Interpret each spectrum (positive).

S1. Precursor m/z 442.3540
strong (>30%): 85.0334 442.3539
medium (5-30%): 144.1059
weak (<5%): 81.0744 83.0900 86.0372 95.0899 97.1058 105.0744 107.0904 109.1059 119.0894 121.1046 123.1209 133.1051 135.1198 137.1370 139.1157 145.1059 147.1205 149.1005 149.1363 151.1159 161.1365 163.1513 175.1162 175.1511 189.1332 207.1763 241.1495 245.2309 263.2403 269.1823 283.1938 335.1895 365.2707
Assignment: Best ion formula, uncertain: C25H48NO5+. Observed at 5.7 min.

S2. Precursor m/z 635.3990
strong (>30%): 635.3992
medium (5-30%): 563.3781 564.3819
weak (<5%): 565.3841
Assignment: C30H60NaO12+; most likely C30H60O12 as [M+Na]+. No structure assigned. Another ion of the same compound would help confirm this. Confidence 0.77. Observed at 5.8 min.
Peak formulas, by exact mass: m/z 563.3781 C27H56NaO10+ (C3H4O2 lost); m/z 635.3992 precursor

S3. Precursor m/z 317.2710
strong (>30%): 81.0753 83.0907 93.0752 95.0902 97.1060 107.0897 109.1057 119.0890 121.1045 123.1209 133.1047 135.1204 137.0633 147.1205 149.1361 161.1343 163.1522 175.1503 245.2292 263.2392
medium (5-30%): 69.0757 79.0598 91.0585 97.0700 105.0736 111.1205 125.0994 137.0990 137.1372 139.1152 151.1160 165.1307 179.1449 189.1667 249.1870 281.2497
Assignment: C18H37O4+; most likely C18H36O4 as [M+H]+. No structure assigned. Some main peaks are unassigned, so the spectrum may be mixed. Observed at 5.6 min.

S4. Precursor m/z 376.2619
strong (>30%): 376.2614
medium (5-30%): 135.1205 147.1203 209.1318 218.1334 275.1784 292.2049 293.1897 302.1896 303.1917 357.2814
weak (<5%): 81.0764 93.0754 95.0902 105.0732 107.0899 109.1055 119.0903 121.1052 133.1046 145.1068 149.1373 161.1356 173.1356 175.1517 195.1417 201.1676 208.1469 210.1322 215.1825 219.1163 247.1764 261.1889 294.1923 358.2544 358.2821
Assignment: Tentatively CC(C)(C)C(=O)Nc1cc(NC(=O)C(C)(C)C)cc(NC(=O)C(C)(C)C)c1 or a related isomer (C21H33N3O3, [M+H]+). Confidence 0.50. Observed at 5.7 min.
Chance of each structure for C21H33N3O3 [M+H]+: CC(C)(C)C(=O)Nc1cc(NC(=O)C(C)(C)C)cc(NC(=O)C(C)(C)C)c1, p=40%; 16-[(aminocarbonyl)hydrazono]stachan-18-oic acid, CC12CCC3C(CCC4C(C)(C(=O)O)CCCC34C)(CC1=NNC(N)=O)C2, p=22%; something else, p=38%
Peak formulas, by exact mass: m/z 208.1469 C11H18N3O+; m/z 215.1825 C16H23+; m/z 275.1784 C16H23N2O2+; m/z 292.2049 C16H26N3O2+ (C5H8O lost); m/z 293.1897 C16H25N2O3+ (C5H9N lost); m/z 302.1896 C17H24N3O2+ (C4H10O lost); m/z 376.2614 precursor

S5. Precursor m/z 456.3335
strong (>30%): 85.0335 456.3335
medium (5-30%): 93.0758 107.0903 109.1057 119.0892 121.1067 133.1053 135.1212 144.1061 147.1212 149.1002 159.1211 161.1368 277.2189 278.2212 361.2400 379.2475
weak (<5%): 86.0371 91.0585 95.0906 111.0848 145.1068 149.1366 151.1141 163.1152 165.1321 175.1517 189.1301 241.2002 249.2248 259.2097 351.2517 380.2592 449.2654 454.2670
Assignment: Best ion formula, uncertain: C25H46NO6+. Observed at 5.6 min.

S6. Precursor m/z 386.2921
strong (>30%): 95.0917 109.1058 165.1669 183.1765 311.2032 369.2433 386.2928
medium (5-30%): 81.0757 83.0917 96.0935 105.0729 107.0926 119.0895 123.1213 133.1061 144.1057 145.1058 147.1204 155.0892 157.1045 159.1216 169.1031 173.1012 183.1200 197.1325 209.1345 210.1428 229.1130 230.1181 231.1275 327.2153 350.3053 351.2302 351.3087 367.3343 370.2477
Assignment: Ion formula C21H40NO5+; adduct and structure open. This scan alone may not settle the call. Some main peaks are unassigned, so the spectrum may be mixed. Observed at 5.5 min.

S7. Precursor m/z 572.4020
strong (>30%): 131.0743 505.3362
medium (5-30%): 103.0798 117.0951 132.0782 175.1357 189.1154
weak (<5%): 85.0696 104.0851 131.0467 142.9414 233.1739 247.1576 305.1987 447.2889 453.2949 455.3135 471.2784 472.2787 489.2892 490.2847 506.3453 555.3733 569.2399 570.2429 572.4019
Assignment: Ion formula C27H58NO11+; adduct and structure open. This scan alone may not settle the call. Observed at 5.5 min.

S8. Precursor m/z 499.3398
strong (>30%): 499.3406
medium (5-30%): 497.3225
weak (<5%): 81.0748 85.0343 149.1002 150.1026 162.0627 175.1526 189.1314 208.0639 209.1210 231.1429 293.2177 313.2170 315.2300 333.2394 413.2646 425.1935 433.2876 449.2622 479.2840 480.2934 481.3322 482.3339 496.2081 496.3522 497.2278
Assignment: Best ion formula, uncertain: C29H48NaO5+. This scan alone may not settle the call. Observed at 5.6 min.

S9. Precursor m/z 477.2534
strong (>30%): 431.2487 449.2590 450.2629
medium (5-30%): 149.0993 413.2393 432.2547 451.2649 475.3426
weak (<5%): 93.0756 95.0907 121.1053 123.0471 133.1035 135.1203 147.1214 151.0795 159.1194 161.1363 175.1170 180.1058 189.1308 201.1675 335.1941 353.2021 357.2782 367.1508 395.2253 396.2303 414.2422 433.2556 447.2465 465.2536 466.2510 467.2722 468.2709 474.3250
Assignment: Mass differences fit CO to 449.2590, CH2O2 to 431.2487, CH2O2 + H2O to 413.2393. Observed at 5.6 min.

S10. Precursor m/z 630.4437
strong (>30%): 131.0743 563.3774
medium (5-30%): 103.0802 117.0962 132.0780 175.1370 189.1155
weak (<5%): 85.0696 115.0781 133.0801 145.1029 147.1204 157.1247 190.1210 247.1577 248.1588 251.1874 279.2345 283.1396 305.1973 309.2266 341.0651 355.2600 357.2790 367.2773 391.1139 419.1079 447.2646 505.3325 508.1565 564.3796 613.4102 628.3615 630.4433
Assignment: Ion formula C30H64NO12+; adduct and structure open. This scan alone may not settle the call. Confidence 0.96. Observed at 5.8 min.
Peak formulas, by exact mass: m/z 189.1155 C12H15NO+•; m/z 630.4433 precursor

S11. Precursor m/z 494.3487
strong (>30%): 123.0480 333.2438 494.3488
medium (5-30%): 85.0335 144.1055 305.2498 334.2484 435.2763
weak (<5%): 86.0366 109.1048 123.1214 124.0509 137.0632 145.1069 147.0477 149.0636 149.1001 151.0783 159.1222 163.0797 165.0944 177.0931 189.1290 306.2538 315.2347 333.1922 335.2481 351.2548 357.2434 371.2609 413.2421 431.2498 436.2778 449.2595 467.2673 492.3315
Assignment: Best ion formula, uncertain: C28H48NO6+. This scan alone may not settle the call. Observed at 5.7 min.

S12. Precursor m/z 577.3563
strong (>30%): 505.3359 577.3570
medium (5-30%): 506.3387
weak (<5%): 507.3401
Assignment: C27H54NaO11+; most likely C27H54O11 as [M+Na]+. No structure assigned. Another ion of the same compound would help confirm this. Confidence 0.78. Observed at 5.5 min.
Peak formulas, by exact mass: m/z 505.3359 C24H50NaO9+ (C3H4O2 lost); m/z 577.3570 precursor

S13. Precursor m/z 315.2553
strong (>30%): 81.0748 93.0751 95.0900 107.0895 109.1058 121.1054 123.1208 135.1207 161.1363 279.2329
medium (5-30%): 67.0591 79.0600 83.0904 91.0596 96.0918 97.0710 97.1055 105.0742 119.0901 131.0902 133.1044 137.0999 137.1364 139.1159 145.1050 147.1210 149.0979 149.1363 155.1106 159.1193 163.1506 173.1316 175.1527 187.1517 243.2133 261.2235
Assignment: C18H35O4+; most likely C18H34O4 as [M+H]+. No structure assigned. Some main peaks are unassigned, so the spectrum may be mixed. Observed at 5.8 min.

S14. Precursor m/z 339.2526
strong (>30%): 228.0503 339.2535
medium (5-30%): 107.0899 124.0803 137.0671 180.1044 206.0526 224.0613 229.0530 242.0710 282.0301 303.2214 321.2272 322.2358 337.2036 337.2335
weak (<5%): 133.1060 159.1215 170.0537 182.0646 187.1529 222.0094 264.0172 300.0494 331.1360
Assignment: Ion formula C18H36NaO4+; adduct and structure open. Another ion of the same compound would help confirm this. Some main peaks are unassigned, so the spectrum may be mixed. Observed at 5.6 min.

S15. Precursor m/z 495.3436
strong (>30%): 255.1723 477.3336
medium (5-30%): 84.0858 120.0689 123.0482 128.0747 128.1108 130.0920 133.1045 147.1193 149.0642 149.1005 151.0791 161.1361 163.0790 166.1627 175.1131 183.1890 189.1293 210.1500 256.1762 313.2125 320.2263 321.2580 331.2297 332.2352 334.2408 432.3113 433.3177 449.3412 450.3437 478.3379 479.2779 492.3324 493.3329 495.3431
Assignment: Mass differences fit H2O to 477.3336, CH2O2 to 449.3412. Observed at 5.5 min.

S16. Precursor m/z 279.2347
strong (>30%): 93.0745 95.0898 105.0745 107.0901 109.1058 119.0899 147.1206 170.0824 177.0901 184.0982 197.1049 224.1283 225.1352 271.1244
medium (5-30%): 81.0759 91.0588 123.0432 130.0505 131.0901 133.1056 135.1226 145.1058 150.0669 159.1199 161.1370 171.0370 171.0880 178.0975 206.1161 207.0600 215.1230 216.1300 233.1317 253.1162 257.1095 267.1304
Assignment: Not annotated. Observed at 5.8 min.

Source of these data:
Organism or sample type: Mus musculus
Instrument: impact
This injection: material: feces; infection phase: post; time: day 24 post-infection; treatment: Trypanosoma cruzi infection (CL+Luc); extract: 50% methanol; method: LC-MS C18 positive ESI, maXis Impact; latitude and longitude as deposited: 32.84 N, 117.26 W; health: Chagas disease (infected)
Keywords: Chagas, fecal, Trypanosoma cruzi
